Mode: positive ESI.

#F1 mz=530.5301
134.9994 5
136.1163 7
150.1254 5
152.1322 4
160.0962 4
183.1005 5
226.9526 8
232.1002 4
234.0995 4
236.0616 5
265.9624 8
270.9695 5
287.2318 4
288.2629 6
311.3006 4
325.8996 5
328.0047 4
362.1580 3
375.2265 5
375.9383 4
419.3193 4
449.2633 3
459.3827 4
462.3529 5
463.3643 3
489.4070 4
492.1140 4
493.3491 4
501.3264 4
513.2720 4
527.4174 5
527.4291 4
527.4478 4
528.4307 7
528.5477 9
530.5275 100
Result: Best ion formula, uncertain: C34H69NNaO+. This ion alone may not settle the call. Retention 13.9 min.

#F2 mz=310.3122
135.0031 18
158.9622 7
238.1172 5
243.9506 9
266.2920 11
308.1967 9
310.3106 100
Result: Best ion formula, uncertain: C20H40NO+. Possibly formed in the source. Retention 14.3 min.

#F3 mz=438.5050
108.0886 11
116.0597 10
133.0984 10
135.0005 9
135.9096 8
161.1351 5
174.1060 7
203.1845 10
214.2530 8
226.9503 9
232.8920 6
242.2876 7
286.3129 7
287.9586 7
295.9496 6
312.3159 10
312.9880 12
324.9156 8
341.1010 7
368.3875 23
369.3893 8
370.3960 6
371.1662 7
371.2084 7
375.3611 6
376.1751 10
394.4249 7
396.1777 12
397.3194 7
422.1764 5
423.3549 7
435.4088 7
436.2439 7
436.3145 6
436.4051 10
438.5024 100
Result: Best ion formula, uncertain: C30H64N+. This scan alone may not settle the call. Retention 14.2 min.

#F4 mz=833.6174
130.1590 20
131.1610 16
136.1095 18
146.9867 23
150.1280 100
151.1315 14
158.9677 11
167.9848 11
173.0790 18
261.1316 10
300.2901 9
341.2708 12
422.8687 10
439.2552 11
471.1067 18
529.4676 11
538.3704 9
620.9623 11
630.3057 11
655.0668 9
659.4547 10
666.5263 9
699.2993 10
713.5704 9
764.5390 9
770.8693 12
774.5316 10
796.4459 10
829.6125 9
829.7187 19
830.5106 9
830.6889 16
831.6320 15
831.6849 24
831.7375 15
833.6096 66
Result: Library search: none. No confident formula. Fragments with one fitting formula: 150.1280 C10H16N+, 130.1590 C8H20N+. Retention 14.1 min.

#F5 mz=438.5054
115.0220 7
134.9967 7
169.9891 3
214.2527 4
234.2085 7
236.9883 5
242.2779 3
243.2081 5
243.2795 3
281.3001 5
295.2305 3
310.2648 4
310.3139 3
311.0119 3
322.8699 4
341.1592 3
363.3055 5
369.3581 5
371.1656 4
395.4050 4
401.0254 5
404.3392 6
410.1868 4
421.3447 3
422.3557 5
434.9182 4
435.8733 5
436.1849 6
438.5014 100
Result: Best ion formula, uncertain: C30H64N+. This scan alone may not settle the call. Retention 14.3 min.

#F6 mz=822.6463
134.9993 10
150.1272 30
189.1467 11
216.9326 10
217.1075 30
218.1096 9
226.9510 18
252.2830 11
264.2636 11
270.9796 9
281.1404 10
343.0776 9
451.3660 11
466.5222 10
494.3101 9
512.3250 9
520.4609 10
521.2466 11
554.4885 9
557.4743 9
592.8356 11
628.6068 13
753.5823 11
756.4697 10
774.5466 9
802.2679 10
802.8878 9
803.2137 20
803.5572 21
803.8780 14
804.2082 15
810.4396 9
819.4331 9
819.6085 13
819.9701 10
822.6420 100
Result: Best ion formula, uncertain: C46H89NNaO9+. This ion alone may not settle the call. Retention 14.0 min.

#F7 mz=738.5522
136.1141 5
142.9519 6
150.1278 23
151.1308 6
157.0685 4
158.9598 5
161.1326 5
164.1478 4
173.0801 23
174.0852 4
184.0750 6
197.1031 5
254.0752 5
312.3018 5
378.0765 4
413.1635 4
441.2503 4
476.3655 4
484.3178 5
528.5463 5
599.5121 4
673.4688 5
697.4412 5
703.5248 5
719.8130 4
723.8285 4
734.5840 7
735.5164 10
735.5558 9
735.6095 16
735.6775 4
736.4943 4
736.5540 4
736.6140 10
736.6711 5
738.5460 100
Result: Best ion formula, uncertain: C40H78NNaO7P+. This ion alone may not settle the call. Retention 13.9 min.

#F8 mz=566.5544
150.1270 16 C10H16N+
156.1520 7
158.9673 19
165.1411 8
219.1042 9
226.9543 13
262.2482 8
264.2613 7
270.1161 25
272.1116 7
280.1169 8
282.2776 100 C18H36NO+
283.2832 27
287.0339 7
299.2592 7 C18H35O3+
300.2885 53 C18H38NO2+
301.2917 19
310.3105 64 C20H40NO+
311.3152 32
328.3207 38 C20H42NO2+
329.3276 10
362.9248 11
430.9155 14
523.4015 9
524.4274 8
525.4197 8
527.4185 8
528.4411 11
547.5184 7
548.5390 14 C36H70NO2+ (loss of H2O)
560.9319 8
563.5392 11
564.4291 8
564.4637 13
564.5504 17
566.5503 60 C36H72NO3+ (precursor)
Result: Best ion formula, uncertain: C36H72NO3+. Retention 13.9 min.

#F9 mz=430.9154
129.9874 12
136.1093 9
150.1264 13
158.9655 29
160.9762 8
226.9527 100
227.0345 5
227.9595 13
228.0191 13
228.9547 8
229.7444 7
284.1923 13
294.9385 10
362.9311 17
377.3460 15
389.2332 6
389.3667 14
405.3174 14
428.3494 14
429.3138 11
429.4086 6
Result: Reads as inorganic or metal-containing ion. This scan alone may not settle the call. Retention 14.4 min.

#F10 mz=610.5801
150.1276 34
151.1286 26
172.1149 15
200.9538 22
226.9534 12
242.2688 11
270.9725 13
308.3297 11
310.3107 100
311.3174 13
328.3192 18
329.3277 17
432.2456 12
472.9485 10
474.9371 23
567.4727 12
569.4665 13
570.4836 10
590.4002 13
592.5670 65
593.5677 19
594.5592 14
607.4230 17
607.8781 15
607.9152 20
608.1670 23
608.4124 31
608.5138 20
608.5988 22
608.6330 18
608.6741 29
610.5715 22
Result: C38H76NO4+; most likely C38H75NO4 as [M+H]+. No structure assigned. Retention 14.3 min.

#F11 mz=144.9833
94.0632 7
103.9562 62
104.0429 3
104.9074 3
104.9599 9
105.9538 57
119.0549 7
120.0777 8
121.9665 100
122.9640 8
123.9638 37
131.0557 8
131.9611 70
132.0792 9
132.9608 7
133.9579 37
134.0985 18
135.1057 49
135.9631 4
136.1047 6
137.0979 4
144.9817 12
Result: Reads as inorganic or metal-containing ion. Retention 14.4 min.

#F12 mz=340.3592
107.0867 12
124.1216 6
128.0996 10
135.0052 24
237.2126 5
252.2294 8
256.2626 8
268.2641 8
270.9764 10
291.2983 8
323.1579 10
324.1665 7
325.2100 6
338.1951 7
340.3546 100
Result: Best ion formula, uncertain: C22H46NO+. This scan alone may not settle the call. Retention 13.9 min.

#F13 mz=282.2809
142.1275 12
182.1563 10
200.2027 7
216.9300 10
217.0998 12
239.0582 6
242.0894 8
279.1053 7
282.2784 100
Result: Best ion formula, uncertain: C18H36NO+. Possibly formed in the source. Retention 13.8 min.

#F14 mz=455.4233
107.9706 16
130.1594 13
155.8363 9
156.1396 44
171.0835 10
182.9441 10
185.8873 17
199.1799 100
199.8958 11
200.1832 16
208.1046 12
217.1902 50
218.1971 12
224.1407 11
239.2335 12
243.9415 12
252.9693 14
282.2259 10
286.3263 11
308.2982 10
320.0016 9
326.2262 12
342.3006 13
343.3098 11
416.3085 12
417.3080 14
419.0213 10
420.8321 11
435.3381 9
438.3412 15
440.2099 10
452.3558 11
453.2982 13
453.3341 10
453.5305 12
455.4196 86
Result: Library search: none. Formula candidates: C27H55N2O3+ 0.18. Fragments with one fitting formula: 156.1396 C9H18NO+, 130.1594 C8H20N+. Retention 13.8 min.

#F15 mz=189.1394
132.9902 9
134.0573 6
134.0966 50 C9H12N+ (loss of C3H5N)
135.1008 5
136.0765 11
145.0860 6
148.1109 9 C10H14N+ (loss of C2H3N)
149.1209 53
150.1224 7
158.0900 5
159.0950 6
160.1108 8 C11H14N+ (loss of CH3N)
162.1064 5
173.0883 9
174.1190 7
175.1471 6
189.1396 100 C12H17N2+ (precursor)
Result: The ion is C12H17N2+. This scan alone may not settle the call. Retention 14.1 min.

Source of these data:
Organism or sample type: Lactobacillus fermentum
Instrument: maXis
This injection: material: biofilm extract
Study: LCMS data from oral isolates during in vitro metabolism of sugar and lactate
